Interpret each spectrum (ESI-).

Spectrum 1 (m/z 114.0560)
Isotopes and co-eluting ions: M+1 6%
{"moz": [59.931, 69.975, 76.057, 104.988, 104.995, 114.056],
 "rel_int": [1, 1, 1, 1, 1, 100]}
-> Tentative composition C5H8NO2-. RT 11.1 min. Energy setting: 40.

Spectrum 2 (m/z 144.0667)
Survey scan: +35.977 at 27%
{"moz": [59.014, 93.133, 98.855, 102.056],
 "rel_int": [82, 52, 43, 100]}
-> Likely formula C6H11NO3 ([M-H]-, ion C6H10NO3-). Confidence 0.93. RT 11.7 min. Energy setting: 40.
Peaks:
  102.056 C4H8NO2- loss of C2H2O
  59.014 C2H3O2- loss of C4H7NO

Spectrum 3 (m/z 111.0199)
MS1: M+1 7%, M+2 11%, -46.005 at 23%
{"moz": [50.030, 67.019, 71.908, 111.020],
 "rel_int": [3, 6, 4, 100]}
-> Ion formula C4H3N2O2-; adduct and structure open. RT 13.1 min. Energy setting: 40.

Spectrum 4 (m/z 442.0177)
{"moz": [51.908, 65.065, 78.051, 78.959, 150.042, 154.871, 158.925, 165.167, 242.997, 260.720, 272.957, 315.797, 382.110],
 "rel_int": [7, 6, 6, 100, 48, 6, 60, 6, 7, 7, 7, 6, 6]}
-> [M-H]- of C10H15N5O11P2, probably Guanosine diphosphate, Nc1nc(=O)c2ncn(C3OC(COP(=O)(O)OP(=O)(O)O)C(O)C3O)c2[nH]1. Class: Purine nucleotides. Confidence 0.81. RT 14.0 min. Energy setting: 40.
Structure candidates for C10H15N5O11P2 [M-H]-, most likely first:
  Guanosine diphosphate, Nc1nc(=O)c2ncn(C3OC(COP(=O)(O)OP(=O)(O)O)C(O)C3O)c2[nH]1 (81%)
  other (19%)
Peaks:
  272.957 C5H7O9P2-
  150.042 C5H4N5O- (*n1cnc2c(=O)nc(N)[nH]c21)
  78.959 O3P- metaphosphate

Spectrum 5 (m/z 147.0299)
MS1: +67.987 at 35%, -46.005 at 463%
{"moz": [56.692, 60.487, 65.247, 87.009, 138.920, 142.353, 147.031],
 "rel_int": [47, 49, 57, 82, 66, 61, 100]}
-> Ion formula C5H7O5-; adduct and structure open. This scan alone may not settle the call. Much of the strong signal is not assigned to this ion. RT 14.1 min. Energy setting: 40.

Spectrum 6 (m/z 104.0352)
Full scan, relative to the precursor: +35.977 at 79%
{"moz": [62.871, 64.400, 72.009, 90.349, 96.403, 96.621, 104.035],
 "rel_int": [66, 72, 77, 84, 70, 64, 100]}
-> Ion formula C3H6NO3-; adduct and structure open. This scan alone may not settle the call. Much of the strong signal is not assigned to this ion. RT 16.0 min. Energy setting: 40.

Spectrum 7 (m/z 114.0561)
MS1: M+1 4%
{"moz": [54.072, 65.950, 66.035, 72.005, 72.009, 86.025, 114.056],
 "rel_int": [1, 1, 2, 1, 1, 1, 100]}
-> Likely formula C5H9NO2 ([M-H]-, ion C5H8NO2-). Confidence 0.88. RT 17.7 min. Energy setting: 40.
Structure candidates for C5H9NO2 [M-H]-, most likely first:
  norcoronamic acid, CC1CC1(N)C(=O)O (13%)
  Pleurocybellaziridin, CC1(C)NC1C(=O)O (4%)
  N-Allylglycine, C=CCNCC(=O)O (4%)
  other (79%)
Peaks:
  114.056 C5H8NO2- (precursor)
  86.025 C3H4NO2- loss of C2H4
  72.009 C2H2NO2- loss of C3H6
  66.035 C4H4N- loss of CH4O2

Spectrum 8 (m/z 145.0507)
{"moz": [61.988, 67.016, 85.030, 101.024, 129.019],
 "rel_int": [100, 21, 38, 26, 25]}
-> Ion formula C6H9O4-; adduct and structure open. Much of the strong signal is not assigned to this ion. The spectrum may be mixed. RT 17.8 min. Energy setting: 40.

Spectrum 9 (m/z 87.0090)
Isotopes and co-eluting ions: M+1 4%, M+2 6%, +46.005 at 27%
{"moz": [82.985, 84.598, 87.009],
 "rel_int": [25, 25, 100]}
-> Tentative composition C3H3O3-. This scan alone may not settle the call. RT 18.0 min. Energy setting: 40.

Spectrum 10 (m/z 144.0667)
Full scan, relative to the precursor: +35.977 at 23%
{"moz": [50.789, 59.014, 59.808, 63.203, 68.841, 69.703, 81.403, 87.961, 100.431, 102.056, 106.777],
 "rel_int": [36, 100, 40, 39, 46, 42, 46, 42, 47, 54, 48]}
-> Likely formula C6H11NO3 ([M-H]-, ion C6H10NO3-). Much of the strong signal is not assigned to this ion. RT 18.3 min. Energy setting: 40.

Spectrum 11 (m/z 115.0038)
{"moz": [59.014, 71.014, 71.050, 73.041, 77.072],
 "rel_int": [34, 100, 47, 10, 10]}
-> Losses from the precursor: CO2 to 71.014. By mass alone: 71.014 C3H3O2-, 59.014 C2H3O2-. No formula scored well. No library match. The spectrum may be mixed. RT 18.4 min. Energy setting: 40.

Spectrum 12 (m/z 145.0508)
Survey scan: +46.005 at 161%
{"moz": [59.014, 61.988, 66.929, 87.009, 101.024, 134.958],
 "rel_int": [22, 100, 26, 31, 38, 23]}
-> Tentative composition C6H9O4-. Much of the strong signal is not assigned to this ion. RT 18.7 min. Energy setting: 40.

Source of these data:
Source: Homo sapiens
Mass spectrometer: Thermo Q Exactive Plus Orbitrap
Sample metadata: clinical group: glioblastoma; material: peripheral blood myeloid cells; chromatography: HILIC; Water''s Xbridge amide (100 x 3mm, 3.5 um); treatment: PBMC
Data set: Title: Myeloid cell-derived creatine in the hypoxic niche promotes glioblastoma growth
